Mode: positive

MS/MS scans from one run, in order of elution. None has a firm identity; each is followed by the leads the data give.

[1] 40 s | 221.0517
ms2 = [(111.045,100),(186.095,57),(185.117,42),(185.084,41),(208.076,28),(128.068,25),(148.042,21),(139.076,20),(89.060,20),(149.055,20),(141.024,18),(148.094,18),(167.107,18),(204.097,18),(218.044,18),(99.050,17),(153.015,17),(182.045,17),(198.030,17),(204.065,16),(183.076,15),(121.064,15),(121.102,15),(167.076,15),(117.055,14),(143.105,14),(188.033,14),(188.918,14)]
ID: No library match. Formula: undetermined. Fragments with one fitting formula: 117.055 C5H9O3+, 89.060 C4H9O2+. Often a marker: 89.060 (polyethylene glycol unit); isomers are possible.

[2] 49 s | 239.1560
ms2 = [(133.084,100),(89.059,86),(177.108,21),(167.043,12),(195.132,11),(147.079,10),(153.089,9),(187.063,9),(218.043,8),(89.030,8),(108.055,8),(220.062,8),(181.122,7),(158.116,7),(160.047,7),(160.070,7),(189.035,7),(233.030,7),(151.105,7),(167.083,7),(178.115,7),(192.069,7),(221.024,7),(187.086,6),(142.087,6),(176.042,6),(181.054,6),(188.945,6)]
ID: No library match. Formula: undetermined.

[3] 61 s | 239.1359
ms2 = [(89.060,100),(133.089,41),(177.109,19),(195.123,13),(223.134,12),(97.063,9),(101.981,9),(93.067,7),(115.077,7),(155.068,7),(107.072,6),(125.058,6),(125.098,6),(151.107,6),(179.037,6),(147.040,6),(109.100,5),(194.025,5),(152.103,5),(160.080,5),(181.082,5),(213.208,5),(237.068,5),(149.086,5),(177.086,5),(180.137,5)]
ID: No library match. Formula: undetermined. Fragments with one fitting formula: 151.107 C5H15N2O3+, 89.060 C4H9O2+. Often a marker: 89.060 (polyethylene glycol unit); isomers are possible.

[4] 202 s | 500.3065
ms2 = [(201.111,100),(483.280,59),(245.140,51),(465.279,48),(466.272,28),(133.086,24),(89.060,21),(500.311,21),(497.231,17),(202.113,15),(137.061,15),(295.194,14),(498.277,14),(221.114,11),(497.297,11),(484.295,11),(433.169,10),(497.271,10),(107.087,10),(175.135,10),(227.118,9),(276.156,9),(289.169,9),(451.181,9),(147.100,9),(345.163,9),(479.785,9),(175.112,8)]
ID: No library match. Formula: undetermined. Mass differences fit NH3 to 483.280. Fragments with one fitting formula: 133.086 C6H13O3+, 89.060 C4H9O2+. Often a marker: 133.086 (polyethylene glycol unit), 89.060 (polyethylene glycol unit); isomers are possible.

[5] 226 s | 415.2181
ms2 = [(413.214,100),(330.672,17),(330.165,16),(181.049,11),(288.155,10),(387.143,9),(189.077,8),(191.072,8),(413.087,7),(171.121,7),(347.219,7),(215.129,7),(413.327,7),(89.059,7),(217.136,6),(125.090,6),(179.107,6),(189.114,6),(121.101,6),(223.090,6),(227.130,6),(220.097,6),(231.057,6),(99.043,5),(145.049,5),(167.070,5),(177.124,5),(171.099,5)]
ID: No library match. Formula: undetermined. Fragments with one fitting formula: 121.101 C9H13+, 89.059 C4H9O2+.

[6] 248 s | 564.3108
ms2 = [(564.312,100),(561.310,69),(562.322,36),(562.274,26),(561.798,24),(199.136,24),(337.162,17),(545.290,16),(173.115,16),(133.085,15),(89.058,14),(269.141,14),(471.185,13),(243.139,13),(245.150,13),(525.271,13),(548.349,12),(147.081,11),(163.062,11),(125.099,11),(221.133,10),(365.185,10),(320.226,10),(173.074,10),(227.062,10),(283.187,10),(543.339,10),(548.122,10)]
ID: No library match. Formula: undetermined. Fragments with one fitting formula: 133.085 C6H13O3+. Often a marker: 133.085 (polyethylene glycol unit); isomers are possible.

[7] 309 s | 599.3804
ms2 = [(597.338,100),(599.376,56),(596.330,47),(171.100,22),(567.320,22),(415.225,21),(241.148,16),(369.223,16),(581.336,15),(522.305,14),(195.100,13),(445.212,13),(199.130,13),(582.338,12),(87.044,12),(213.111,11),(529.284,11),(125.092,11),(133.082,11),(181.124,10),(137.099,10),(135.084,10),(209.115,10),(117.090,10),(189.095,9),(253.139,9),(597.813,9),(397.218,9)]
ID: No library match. Formula: undetermined. Fragments with one fitting formula: 117.090 C6H13O2+, 87.044 C4H7O2+.

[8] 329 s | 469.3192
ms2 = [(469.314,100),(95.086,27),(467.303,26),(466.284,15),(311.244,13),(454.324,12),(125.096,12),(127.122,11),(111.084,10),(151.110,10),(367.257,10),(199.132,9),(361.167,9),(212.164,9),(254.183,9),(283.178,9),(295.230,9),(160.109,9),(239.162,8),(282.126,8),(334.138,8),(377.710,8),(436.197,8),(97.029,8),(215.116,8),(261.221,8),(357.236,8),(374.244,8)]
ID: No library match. Formula: undetermined. Fragments with one fitting formula: 125.096 C8H13O+, 97.029 C5H5O2+.

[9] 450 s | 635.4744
ms2 = [(309.279,100,"C20H37O2+"),(310.283,19),(632.477,15),(635.472,15,"C34H67O10+ precursor"),(633.443,10),(89.059,10),(177.109,6),(311.287,6),(353.306,5,"C22H41O3+"),(632.385,5),(133.085,5),(285.282,4),(283.263,4),(215.127,3),(590.462,3),(271.261,3),(343.321,2),(85.102,2)]
ID: [M+H]+ of C34H66O10; a weak lead is CCCCCCCCC=CCCCCCCCC(=O)OCCOCCOCCOCCOCCOCCOCCOCCO or something close to it.
Ranked candidates for C34H66O10 [M+H]+: CCCCCCCCC=CCCCCCCCC(=O)OCCOCCOCCOCCOCCOCCOCCOCCO (0.52) | none of these (0.48)

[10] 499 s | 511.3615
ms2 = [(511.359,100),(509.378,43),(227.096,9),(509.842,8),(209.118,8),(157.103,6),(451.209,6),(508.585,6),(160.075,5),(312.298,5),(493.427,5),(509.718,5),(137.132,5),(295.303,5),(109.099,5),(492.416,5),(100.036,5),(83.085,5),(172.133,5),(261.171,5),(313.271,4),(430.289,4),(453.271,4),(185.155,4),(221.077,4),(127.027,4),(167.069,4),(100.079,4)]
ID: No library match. Formula: undetermined. Fragments with one fitting formula: 172.133 C9H18NO2+, 137.132 C10H17+, 83.085 C6H11+.

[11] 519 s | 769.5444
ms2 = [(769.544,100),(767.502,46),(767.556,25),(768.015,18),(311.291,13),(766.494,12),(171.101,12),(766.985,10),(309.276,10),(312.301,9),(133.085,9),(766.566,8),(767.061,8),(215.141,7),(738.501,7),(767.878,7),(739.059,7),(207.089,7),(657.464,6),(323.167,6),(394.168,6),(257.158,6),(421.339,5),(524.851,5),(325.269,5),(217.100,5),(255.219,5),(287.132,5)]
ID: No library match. Formula: undetermined. Mass differences fit CH5N to 738.501. Fragments with one fitting formula: 171.101 C9H15O3+.

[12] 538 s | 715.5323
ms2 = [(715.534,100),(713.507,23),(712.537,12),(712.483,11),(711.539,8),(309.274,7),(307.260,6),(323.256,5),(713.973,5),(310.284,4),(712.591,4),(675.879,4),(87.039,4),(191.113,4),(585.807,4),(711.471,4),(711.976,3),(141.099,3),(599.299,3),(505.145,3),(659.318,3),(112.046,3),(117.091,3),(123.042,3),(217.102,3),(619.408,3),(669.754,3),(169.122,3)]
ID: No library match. Formula: undetermined. Fragments with one fitting formula: 169.122 C10H17O2+, 117.091 C6H13O2+.

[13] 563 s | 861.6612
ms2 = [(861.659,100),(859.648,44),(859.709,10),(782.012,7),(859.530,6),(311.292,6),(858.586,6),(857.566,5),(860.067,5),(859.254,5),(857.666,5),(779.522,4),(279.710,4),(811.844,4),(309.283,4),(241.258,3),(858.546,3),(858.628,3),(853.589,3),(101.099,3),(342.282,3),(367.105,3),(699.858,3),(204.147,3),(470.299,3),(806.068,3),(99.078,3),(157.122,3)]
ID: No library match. Formula: undetermined. Fragments with one fitting formula: 157.122 C9H17O2+.
